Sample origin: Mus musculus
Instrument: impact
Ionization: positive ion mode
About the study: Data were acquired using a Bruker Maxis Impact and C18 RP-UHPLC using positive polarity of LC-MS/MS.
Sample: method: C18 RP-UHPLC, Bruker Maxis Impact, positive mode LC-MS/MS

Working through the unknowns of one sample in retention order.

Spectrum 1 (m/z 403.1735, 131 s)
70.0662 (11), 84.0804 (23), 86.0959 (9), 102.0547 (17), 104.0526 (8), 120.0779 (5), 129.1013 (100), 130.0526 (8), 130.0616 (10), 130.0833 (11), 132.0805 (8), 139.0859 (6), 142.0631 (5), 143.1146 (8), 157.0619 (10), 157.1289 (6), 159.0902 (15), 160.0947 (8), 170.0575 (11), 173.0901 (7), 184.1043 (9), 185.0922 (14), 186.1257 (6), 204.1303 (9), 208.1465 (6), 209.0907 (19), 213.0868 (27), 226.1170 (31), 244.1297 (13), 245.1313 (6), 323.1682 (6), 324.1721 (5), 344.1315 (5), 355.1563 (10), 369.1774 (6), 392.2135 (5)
Fragments with one fitting formula: 159.0902 C10H11N2+, 132.0805 C9H10N+, 102.0547 C4H8NO2+, 86.0959 C5H12N+, 84.0804 C5H10N+. Often a marker: 159.0902 (tryptophan immonium), 84.0804 (lysine or pipecolate immonium); isomers are possible.

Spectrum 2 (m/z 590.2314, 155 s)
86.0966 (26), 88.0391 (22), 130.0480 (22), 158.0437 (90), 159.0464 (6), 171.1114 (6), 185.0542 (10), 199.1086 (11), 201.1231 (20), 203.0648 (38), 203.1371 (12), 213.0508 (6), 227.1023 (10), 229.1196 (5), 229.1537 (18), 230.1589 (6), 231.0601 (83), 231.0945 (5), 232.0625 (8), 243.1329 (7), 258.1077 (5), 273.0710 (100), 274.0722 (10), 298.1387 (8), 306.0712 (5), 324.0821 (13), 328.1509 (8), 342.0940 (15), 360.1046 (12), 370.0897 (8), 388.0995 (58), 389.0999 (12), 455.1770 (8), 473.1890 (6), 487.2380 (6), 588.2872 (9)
Fragments with one fitting formula: 88.0391 C3H6NO2+, 86.0966 C5H12N+. Often a marker: 86.0966 (leucine or isoleucine immonium); isomers are possible.

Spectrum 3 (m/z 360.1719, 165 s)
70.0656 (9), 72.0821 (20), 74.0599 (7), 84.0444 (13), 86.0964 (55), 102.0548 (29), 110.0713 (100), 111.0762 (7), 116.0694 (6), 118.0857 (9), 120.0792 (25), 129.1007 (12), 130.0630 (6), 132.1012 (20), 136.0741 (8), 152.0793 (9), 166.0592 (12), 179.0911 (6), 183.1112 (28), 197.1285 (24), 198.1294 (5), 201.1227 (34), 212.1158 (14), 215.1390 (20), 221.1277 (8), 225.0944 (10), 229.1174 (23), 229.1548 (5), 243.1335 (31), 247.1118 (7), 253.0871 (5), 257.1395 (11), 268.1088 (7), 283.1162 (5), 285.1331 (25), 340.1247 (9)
Fragments with one fitting formula: 118.0857 C5H12NO2+, 116.0694 C5H10NO2+, 102.0548 C4H8NO2+, 86.0964 C5H12N+, 84.0444 C4H6NO+, 74.0599 C3H8NO+, 70.0656 C4H8N+. Often a marker: 86.0964 (leucine or isoleucine immonium); isomers are possible.

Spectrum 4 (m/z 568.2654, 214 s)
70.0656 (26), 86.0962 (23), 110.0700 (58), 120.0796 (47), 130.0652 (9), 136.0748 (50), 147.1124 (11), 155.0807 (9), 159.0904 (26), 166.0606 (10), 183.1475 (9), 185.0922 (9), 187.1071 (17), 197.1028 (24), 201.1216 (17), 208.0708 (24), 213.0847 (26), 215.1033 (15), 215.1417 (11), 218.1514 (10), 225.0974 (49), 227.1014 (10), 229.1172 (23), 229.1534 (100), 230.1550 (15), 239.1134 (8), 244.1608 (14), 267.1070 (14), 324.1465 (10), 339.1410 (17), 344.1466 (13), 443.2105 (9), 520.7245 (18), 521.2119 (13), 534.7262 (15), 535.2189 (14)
Losses from the precursor: C12H20O10 to 244.1608. Fragments with one fitting formula: 159.0904 C10H11N2+, 130.0652 C9H8N+, 110.0700 C5H8N3+, 86.0962 C5H12N+, 70.0656 C4H8N+. Often a marker: 159.0904 (tryptophan immonium), 110.0700 (histidine immonium), 86.0962 (leucine or isoleucine immonium); isomers are possible.

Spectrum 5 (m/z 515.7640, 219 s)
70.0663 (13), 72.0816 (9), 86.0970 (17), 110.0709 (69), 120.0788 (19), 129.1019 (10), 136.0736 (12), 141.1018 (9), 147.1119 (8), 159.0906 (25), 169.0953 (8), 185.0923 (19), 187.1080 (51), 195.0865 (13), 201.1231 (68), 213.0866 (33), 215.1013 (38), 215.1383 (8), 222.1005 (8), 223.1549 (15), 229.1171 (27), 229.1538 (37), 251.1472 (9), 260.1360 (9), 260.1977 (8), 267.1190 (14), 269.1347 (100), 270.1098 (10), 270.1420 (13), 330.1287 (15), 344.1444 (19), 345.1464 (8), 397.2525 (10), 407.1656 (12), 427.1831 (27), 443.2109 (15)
Fragments with one fitting formula: 159.0906 C10H11N2+, 147.1119 C6H15N2O2+, 141.1018 C7H13N2O+, 129.1019 C6H13N2O+. Often a marker: 159.0906 (tryptophan immonium); isomers are possible.

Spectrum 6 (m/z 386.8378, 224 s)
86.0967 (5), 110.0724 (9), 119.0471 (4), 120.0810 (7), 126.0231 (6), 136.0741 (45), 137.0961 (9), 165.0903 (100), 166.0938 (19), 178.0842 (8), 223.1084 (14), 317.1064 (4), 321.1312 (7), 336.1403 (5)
Fragments with one fitting formula: 137.0961 C9H13O+, 86.0967 C5H12N+.

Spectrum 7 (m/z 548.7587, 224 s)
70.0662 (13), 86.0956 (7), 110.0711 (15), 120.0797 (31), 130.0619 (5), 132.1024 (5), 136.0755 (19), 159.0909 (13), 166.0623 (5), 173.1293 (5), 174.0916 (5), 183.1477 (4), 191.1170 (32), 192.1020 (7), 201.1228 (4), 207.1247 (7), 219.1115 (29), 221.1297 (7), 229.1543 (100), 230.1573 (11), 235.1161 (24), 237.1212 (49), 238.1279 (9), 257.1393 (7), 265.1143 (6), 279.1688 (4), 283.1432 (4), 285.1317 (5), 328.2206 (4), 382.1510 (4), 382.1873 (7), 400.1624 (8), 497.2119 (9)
Fragments with one fitting formula: 159.0909 C10H11N2+, 136.0755 C8H10NO+, 86.0956 C5H12N+. Often a marker: 136.0755 (tyrosine immonium); isomers are possible.

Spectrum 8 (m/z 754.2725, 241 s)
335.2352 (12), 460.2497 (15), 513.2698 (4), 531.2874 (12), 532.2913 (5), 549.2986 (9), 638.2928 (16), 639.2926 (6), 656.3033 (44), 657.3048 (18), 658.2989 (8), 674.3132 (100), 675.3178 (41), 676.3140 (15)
Losses from the precursor: SO3 to 674.3132. Candidate ion formulas, none certain: C38H49N3O7PS2+ (score 0.09, explains 97%).

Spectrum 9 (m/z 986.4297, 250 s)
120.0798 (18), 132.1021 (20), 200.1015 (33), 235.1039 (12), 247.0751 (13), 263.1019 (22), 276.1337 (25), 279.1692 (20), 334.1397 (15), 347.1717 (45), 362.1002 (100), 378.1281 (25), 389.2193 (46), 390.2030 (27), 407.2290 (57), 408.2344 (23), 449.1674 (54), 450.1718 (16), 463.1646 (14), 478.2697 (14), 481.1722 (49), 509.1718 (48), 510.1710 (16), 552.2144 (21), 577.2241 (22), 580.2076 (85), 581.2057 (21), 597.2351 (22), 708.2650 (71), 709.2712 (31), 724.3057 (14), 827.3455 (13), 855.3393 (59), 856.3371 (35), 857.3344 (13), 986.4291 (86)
Fragments with one fitting formula: 132.1021 C6H14NO2+.

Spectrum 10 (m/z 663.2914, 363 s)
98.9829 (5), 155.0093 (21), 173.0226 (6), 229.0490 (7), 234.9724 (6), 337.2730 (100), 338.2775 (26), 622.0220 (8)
Candidate ion formulas, none certain: C39H44NaO8+ (score 0.14, explains 80%).

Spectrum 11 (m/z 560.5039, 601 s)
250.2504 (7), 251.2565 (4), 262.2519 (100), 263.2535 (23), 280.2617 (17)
A weak lead: Cer 36:4;O2, C36H65NO3, [M+H]+.
Annotated peaks: m/z 250.2504 C17H32N+; m/z 262.2519 C18H32N+; m/z 280.2617 C18H34NO+
